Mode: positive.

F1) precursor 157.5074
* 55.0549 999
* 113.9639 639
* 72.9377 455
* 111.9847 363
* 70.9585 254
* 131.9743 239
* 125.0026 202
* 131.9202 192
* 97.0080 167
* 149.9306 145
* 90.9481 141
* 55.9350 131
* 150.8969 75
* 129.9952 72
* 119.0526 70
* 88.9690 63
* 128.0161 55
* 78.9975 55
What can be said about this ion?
No confident formula. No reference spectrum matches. It comes off at 8.5 min.

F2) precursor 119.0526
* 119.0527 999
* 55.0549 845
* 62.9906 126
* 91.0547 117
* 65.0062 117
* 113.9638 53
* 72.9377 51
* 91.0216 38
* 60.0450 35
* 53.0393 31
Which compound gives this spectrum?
Tentative composition C5H11OS+. Possibly formed in the source. (p = 0.90). It comes off at 8.6 min.
Peaks:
119.0527: C5H11OS+ (precursor)
91.0216: C3H7OS+ (loss of C2H4)
65.0062: CH5OS+ (loss of C4H6)
62.9906: CH3OS+ (loss of C4H8)
55.0549: C4H7+ (loss of CH4OS)

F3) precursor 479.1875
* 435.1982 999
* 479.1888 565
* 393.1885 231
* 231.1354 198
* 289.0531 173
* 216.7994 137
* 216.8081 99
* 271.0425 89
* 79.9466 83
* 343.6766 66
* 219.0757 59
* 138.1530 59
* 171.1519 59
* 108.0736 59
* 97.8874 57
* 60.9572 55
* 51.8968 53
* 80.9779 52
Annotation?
C22H32NaO10+; most likely C22H32O10 as [M+Na]+. No structure assigned. This ion alone may not settle the call. (p = 0.87). It comes off at 8.7 min.
Peaks:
479.1888: C22H32NaO10+ (precursor)
435.1982: C21H32NaO8+ (loss of CO2)
393.1885: C19H30NaO7+ (loss of C3H2O3)
289.0531: C9H14NaO9+
271.0425: C9H12NaO8+
231.1354: C13H20NaO2+

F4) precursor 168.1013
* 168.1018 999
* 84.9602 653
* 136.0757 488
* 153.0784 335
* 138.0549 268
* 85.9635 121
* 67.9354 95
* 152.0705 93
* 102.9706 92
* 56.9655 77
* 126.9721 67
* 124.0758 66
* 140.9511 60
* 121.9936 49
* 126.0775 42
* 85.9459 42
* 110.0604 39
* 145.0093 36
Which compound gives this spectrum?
Composition C9H14NO2+; not identified further. (p = 0.99). It comes off at 8.9 min.
Peaks:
168.1018: C9H14NO2+ (precursor)
153.0784: C8H11NO2+•
152.0705: C8H10NO2+ (loss of CH4)
138.0549: C7H8NO2+ (loss of C2H6)
136.0757: C8H10NO+ (loss of CH4O)
124.0758: C7H10NO+ (loss of C2H4O)
110.0604: C6H8NO+ (loss of C3H6O)

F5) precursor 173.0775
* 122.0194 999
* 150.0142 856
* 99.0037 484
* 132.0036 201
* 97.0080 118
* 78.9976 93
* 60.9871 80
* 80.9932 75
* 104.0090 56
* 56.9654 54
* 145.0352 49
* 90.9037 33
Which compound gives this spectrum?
Tentative composition C6H14NaO4+. The call may need more than this one scan. Some main peaks are unassigned, so the spectrum may be mixed. It comes off at 9.0 min.

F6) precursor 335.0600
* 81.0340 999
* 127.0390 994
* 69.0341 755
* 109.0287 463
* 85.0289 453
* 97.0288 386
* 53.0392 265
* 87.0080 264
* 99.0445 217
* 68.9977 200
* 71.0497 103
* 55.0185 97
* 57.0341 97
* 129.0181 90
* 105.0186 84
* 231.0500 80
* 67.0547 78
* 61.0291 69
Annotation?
Tentative composition C12H15O11+. (p = 0.75). It comes off at 9.0 min.
Peaks:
231.0500: C9H11O7+
129.0181: C5H5O4+
127.0390: C6H7O3+
109.0287: C6H5O2+
105.0186: C3H5O4+
99.0445: C5H7O2+
97.0288: C5H5O2+
87.0080: C3H3O3+
85.0289: C4H5O2+
81.0340: C5H5O+
71.0497: C4H7O+
69.0341: C4H5O+
68.9977: C3HO2+
67.0547: C5H7+
61.0291: C2H5O2+
57.0341: C3H5O+
55.0185: C3H3O+
53.0392: C4H5+

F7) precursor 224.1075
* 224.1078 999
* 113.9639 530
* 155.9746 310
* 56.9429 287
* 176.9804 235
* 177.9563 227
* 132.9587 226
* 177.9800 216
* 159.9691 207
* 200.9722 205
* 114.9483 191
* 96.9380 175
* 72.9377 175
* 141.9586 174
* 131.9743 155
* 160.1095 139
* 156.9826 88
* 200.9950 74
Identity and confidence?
Composition C10H19NNaOS+; not identified further. This ion alone may not settle the call. Some main peaks are unassigned, so the spectrum may be mixed. It comes off at 9.1 min.

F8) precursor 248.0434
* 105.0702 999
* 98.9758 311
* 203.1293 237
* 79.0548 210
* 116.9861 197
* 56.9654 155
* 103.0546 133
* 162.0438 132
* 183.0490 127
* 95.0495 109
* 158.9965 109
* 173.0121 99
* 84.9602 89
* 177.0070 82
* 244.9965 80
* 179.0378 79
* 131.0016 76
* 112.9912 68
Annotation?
Neutral losses: C3H2O3 to 162.0438. Fragments with one fitting formula: 95.0495 C6H7O+. No confident formula. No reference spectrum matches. It comes off at 9.1 min.

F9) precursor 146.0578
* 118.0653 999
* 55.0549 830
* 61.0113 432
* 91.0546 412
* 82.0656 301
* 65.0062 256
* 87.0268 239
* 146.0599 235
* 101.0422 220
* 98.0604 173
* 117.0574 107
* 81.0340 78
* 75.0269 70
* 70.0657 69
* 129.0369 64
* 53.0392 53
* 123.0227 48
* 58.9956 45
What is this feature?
Fragments with one fitting formula: 98.0604 C5H8NO+, 91.0546 C7H7+, 82.0656 C5H8N+, 81.0340 C5H5O+, 70.0657 C4H8N+, 55.0549 C4H7+, 53.0392 C4H5+. Possible markers: 91.0546 (benzyl or tropylium). No confident formula. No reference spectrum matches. It comes off at 9.1 min.

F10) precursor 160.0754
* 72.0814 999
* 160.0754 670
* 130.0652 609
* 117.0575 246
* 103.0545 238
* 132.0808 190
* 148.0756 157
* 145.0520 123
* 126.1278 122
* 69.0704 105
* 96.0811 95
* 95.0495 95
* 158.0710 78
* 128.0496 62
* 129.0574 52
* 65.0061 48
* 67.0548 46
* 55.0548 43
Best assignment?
Composition C10H10NO+; not identified further. (p = 1.00). It comes off at 9.3 min.
Peaks:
145.0520: C9H7NO+•
132.0808: C9H10N+ (loss of CO)
130.0652: C9H8N+ (loss of CH2O)
128.0496: C9H6N+ (loss of CH4O)
117.0575: C8H7N+•
103.0545: C8H7+ (loss of C2H3NO)
95.0495: C6H7O+ (loss of C4H3N)
67.0548: C5H7+ (loss of C5H3NO)
55.0548: C4H7+

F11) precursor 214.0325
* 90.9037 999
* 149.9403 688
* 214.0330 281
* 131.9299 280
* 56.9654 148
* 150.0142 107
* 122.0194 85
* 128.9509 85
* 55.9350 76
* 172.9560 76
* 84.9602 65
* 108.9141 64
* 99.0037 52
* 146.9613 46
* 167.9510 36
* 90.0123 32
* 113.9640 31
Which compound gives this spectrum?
Composition C7H13NNaOS2+; not identified further. This ion alone may not settle the call. Some main peaks are unassigned, so the spectrum may be mixed. It comes off at 9.4 min.

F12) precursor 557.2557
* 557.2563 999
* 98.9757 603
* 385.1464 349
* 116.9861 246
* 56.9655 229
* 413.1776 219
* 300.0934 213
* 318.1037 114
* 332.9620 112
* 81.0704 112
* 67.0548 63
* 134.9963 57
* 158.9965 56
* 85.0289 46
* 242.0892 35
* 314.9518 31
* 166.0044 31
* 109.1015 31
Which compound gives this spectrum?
Fragments with one fitting formula: 109.1015 C8H13+, 85.0289 C4H5O2+, 81.0704 C6H9+, 67.0548 C5H7+. No confident formula. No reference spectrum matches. It comes off at 9.6 min.

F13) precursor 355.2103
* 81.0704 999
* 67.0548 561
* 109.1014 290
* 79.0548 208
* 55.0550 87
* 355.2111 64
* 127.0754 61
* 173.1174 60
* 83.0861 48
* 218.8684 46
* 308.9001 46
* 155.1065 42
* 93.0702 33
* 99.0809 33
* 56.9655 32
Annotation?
Ranked ion formulas (unconfirmed): C19H31O6+ (87% of fragment height). If C19H31O6+: fragment formulas: 173.1174 C9H17O3+, 155.1065 C9H15O2+, 127.0754 C7H11O2+, 109.1014 C8H13+, 83.0861 C6H11+, 81.0704 C6H9+, 79.0548 C6H7+, 67.0548 C5H7+, 55.0550 C4H7+. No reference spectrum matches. It comes off at 9.6 min.

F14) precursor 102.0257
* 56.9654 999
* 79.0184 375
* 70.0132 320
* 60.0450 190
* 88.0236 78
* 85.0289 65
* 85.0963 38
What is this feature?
No confident formula. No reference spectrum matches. It comes off at 9.7 min.

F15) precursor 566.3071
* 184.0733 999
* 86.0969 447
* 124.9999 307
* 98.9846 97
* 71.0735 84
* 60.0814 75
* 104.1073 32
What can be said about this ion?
Fragments with one fitting formula: 86.0969 C5H12N+, 60.0814 C3H10N+. Ranked ion formulas (unconfirmed): C26H49NO10P+ (91% of fragment height); C31H45NNaO7+ (91% of fragment height). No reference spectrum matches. It comes off at 9.8 min.

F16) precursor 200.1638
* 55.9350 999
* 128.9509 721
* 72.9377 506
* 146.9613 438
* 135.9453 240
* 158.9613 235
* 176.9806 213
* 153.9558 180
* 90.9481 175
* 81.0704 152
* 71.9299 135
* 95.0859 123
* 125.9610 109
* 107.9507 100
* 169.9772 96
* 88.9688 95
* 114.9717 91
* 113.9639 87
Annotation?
Tentative composition C11H22NO2+. The call may need more than this one scan. Some main peaks are unassigned, so the spectrum may be mixed. It comes off at 9.9 min.

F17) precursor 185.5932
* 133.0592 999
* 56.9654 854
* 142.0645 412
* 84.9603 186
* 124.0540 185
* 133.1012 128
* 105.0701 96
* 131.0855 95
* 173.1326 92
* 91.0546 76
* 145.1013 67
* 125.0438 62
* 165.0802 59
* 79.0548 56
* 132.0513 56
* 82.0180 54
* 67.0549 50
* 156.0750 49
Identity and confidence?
No confident formula. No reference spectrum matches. It comes off at 10.1 min.

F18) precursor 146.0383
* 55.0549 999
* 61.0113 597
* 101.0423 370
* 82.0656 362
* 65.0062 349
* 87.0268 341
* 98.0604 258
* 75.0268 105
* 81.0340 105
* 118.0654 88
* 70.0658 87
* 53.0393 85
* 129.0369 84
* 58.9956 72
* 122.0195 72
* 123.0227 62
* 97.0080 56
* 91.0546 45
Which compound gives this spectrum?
Fragments with one fitting formula: 98.0604 C5H8NO+, 82.0656 C5H8N+, 81.0340 C5H5O+, 70.0658 C4H8N+, 55.0549 C4H7+, 53.0393 C4H5+. No confident formula. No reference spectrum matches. It comes off at 10.1 min.

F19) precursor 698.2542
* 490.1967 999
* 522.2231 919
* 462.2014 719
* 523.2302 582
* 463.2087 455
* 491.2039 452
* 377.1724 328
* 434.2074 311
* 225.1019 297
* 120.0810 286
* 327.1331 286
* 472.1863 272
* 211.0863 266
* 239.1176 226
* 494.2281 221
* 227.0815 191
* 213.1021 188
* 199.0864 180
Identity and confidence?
Neutral losses: C6H8O6 to 522.2231. Fragments with one fitting formula: 120.0810 C8H10N+. Possible markers: 120.0810 (phenylalanine immonium). Ranked ion formulas (unconfirmed): C34H40N3O13+ (97% of fragment height). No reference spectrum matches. It comes off at 10.2 min.

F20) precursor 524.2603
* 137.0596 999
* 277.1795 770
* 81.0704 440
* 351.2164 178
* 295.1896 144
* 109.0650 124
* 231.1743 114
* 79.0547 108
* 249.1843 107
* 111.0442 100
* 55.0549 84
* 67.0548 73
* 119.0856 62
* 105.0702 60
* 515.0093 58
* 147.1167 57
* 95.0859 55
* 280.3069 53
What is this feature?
Fragments with one fitting formula: 147.1167 C11H15+, 119.0856 C9H11+, 111.0442 C6H7O2+, 109.0650 C7H9O+, 105.0702 C8H9+, 95.0859 C7H11+, 81.0704 C6H9+, 79.0547 C6H7+, 67.0548 C5H7+, 55.0549 C4H7+. Ranked ion formulas (unconfirmed): C28H39NNaO7+ (86% of fragment height). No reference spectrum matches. It comes off at 10.2 min.

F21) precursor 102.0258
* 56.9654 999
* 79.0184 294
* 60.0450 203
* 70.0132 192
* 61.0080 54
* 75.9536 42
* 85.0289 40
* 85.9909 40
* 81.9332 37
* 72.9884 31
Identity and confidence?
No confident formula. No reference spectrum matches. It comes off at 10.3 min.

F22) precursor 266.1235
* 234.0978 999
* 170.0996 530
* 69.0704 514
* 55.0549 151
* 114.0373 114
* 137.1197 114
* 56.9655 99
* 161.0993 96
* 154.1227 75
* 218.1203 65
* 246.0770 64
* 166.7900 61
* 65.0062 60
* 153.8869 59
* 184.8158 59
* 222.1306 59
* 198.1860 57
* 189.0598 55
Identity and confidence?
Tentative composition C11H24NO2S2+. (p = 0.58). It comes off at 10.4 min.
Peaks:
234.0978: C10H20NOS2+ (loss of CH4O)
170.0996: C9H16NS+ (loss of C2H8O2S)
161.0993: C8H17OS+
154.1227: C9H16NO+
114.0373: C5H8NS+
69.0704: C5H9+
65.0062: CH5OS+
55.0549: C4H7+
Structure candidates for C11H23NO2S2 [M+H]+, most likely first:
COC(=S)NCCCCCCCC[S+](C)[O-] (in silico), p=0.15
none of these, p=0.85

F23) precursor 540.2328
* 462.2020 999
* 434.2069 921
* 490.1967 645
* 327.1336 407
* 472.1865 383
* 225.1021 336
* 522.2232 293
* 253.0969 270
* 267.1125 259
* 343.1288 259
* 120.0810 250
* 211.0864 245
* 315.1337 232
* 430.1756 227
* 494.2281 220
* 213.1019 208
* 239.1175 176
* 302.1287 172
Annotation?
C28H34N3O8+; most likely C28H33N3O8 as [M+H]+. No structure assigned. (p = 0.81). It comes off at 10.6 min.
Peaks:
522.2232: C28H32N3O7+ (loss of H2O)
494.2281: C27H32N3O6+ (loss of CH2O2)
490.1967: C27H28N3O6+ (loss of CH6O2)
472.1865: C27H26N3O5+ (loss of CH8O3)
462.2020: C26H28N3O5+ (loss of C2H6O3)
434.2069: C25H28N3O4+
430.1756: C25H24N3O4+
343.1288: C18H19N2O5+
327.1336: C18H19N2O4+
315.1337: C17H19N2O4+
302.1287: C19H16N3O+
267.1125: C16H15N2O2+
253.0969: C15H13N2O2+
239.1175: C15H15N2O+
225.1021: C14H13N2O+
213.1019: C13H13N2O+
211.0864: C13H11N2O+
120.0810: C8H10N+

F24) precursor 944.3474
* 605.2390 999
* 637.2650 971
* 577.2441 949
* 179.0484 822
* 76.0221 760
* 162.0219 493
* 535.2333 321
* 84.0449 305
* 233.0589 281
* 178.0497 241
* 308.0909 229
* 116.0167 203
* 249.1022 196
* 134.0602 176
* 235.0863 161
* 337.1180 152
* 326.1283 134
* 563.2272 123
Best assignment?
Fragments with one fitting formula: 84.0449 C4H6NO+. Possible markers: 84.0449 (glutamate or glutamine fragment). No confident formula. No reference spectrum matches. It comes off at 10.6 min.

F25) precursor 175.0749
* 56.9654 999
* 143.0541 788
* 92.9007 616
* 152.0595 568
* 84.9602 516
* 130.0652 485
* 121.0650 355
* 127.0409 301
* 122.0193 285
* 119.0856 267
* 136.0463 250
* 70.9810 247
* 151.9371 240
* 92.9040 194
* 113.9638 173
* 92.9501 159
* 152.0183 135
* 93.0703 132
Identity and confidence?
Tentative composition C11H11O2+. The call may need more than this one scan. Some main peaks are unassigned, so the spectrum may be mixed. It comes off at 10.7 min.

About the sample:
Organism or sample type: Arabidopsis thaliana
MS platform: Q Exactive
Treatment: wounding
Time: 6 h after wounding
Setting: far-red enriched light
Material: leaves
Genotype: sulfotransferase 2a mutant
Extract: methanol-water (1:1)
Method: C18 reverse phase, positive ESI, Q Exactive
Study: Athaliana WT mutant 0-6h positive mode
